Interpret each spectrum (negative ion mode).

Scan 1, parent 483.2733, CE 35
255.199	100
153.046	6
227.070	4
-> Best ion formula, uncertain: C22H44O9P-. A better scan would help confirm this. Retention time: 86.2 min.

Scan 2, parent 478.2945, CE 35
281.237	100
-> A weak lead: LPE 18:1, C23H46NO7P, [M-H]-. Retention time: 86.2 min.

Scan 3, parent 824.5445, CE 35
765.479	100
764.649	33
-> Best ion formula, uncertain: C45H79NO10P-. Retention time: 86.3 min.

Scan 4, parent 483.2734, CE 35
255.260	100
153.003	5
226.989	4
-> Best ion formula, uncertain: C22H44O9P-. A better scan would help confirm this. Some main peaks are unassigned, so the spectrum may be mixed. Retention time: 86.3 min.

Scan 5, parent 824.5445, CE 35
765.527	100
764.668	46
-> Best ion formula, uncertain: C45H79NO10P-. A better scan would help confirm this. Retention time: 86.4 min.

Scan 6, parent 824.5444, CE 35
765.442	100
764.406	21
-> Best ion formula, uncertain: C45H79NO10P-. Some main peaks are unassigned, so the spectrum may be mixed. Retention time: 86.5 min.

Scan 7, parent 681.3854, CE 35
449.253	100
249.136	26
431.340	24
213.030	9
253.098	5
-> Best ion formula, uncertain: C36H57O12-. Retention time: 86.5 min.
Peaks: 449.253 = C25H37O7-

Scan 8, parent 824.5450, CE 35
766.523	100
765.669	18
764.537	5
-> Best ion formula, uncertain: C45H79NO10P-. A better scan would help confirm this. Some main peaks are unassigned, so the spectrum may be mixed. Retention time: 86.6 min.

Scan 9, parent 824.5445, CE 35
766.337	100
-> Best ion formula, uncertain: C45H79NO10P-. Some main peaks are unassigned, so the spectrum may be mixed. Retention time: 86.7 min.

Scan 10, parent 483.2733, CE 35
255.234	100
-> A weak lead: LPG 16:0, C22H45O9P, [M-H]-. A better scan would help confirm this. Retention time: 86.8 min.
Peaks: 255.234 = C16H31O2-

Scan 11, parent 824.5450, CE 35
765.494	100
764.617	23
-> A weak lead: PC 36:5, C44H78NO8P, [M+HCOO]-. Retention time: 87.0 min.
Peaks: 765.494 = C42H72NO9P-•

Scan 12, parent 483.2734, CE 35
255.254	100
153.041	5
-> Composition C22H44O9P-; not identified further. A better scan would help confirm this. Some main peaks are unassigned, so the spectrum may be mixed. Retention time: 87.0 min.

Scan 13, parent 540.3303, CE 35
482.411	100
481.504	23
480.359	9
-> Best ion formula, uncertain: C25H51NO9P-. Some main peaks are unassigned, so the spectrum may be mixed. Retention time: 87.2 min.

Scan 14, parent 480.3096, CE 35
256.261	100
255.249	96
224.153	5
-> Best ion formula, uncertain: C23H47NO7P-. Another ion of the same compound would help confirm this. Some main peaks are unassigned, so the spectrum may be mixed. Retention time: 87.2 min.

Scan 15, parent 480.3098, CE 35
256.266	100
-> Best ion formula, uncertain: C23H47NO7P-. Retention time: 87.3 min.

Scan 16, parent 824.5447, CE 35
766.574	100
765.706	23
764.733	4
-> Best ion formula, uncertain: C45H79NO10P-. Some main peaks are unassigned, so the spectrum may be mixed. Retention time: 87.4 min.

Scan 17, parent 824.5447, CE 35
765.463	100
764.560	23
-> Best ion formula, uncertain: C45H79NO10P-. Retention time: 87.5 min.

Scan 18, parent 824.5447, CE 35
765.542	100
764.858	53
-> C45H79NO10P-; most likely C43H76NO8P as [M+CH3COO]-. No structure assigned. Class: Glycerophospholipids. Retention time: 87.5 min.
Peaks: 765.542 = C44H78O8P- (loss of CHNO2)

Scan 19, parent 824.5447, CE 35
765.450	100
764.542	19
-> Best ion formula, uncertain: C45H79NO10P-. Some main peaks are unassigned, so the spectrum may be mixed. Retention time: 87.6 min.

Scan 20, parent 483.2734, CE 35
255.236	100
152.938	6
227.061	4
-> Best ion formula, uncertain: C22H44O9P-. A better scan would help confirm this. Some main peaks are unassigned, so the spectrum may be mixed. Retention time: 87.6 min.

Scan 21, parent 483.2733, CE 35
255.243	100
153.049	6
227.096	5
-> Best ion formula, uncertain: C22H44O9P-. A better scan would help confirm this. Some main peaks are unassigned, so the spectrum may be mixed. Retention time: 87.7 min.

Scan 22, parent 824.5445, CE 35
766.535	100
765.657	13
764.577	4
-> Best ion formula, uncertain: C45H79NO10P-. A better scan would help confirm this. Retention time: 87.7 min.

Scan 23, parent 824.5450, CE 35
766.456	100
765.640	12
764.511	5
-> Best ion formula, uncertain: C45H79NO10P-. A better scan would help confirm this. Some main peaks are unassigned, so the spectrum may be mixed. Retention time: 87.8 min.

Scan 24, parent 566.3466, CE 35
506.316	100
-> Best ion formula, uncertain: C27H53NO9P-. A better scan would help confirm this. Some main peaks are unassigned, so the spectrum may be mixed. Retention time: 87.8 min.

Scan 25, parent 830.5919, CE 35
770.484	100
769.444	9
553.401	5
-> Best ion formula, uncertain: C45H85NO10P-. A better scan would help confirm this. Some main peaks are unassigned, so the spectrum may be mixed. Retention time: 87.9 min.

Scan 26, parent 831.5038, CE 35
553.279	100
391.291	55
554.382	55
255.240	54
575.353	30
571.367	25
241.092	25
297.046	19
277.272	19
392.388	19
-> Best ion formula, uncertain: C43H76O13P-. Retention time: 88.1 min.

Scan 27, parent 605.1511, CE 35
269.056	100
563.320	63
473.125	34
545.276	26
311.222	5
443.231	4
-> Best ion formula, uncertain: C28H29O15-. A better scan would help confirm this. Some main peaks are unassigned, so the spectrum may be mixed. Retention time: 88.1 min.

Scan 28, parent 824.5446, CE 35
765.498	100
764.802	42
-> A weak lead: PC 36:5, C44H78NO8P, [M+HCOO]-. Retention time: 88.1 min.
Peaks: 765.498 = C42H72NO9P-•

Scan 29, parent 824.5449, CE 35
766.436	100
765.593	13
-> Best ion formula, uncertain: C45H79NO10P-. Some main peaks are unassigned, so the spectrum may be mixed. Retention time: 88.2 min.

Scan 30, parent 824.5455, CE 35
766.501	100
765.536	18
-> A weak lead: PE 38:5, C43H76NO8P, [M+CH3COO]-. A better scan would help confirm this. Retention time: 88.3 min.
Peaks: 766.501 = C42H73NO9P- (loss of C3H6O)

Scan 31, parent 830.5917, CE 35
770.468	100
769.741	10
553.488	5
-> Best ion formula, uncertain: C45H85NO10P-. Some main peaks are unassigned, so the spectrum may be mixed. Retention time: 88.3 min.

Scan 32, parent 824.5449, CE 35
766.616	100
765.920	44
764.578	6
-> Best ion formula, uncertain: C45H79NO10P-. A better scan would help confirm this. Some main peaks are unassigned, so the spectrum may be mixed. Retention time: 88.4 min.

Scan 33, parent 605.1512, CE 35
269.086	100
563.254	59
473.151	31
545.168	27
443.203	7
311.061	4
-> Composition C28H29O15-; not identified further. A better scan would help confirm this. Retention time: 88.4 min.

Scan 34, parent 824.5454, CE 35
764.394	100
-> Best ion formula, uncertain: C45H79NO10P-. Some main peaks are unassigned, so the spectrum may be mixed. Retention time: 88.5 min.

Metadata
Listed for the study as a whole: Petroselinum crispum, blank sample
Instrument: LTQ-FT (Thermo Fisher Scientific)
Sample metadata: organism: Petroselinum crispum; treatment: greenhouse grown, 34S labeled; cultivar: Paramount; tissue: shoot
Project: LC-MS analysis of parsley
Accession: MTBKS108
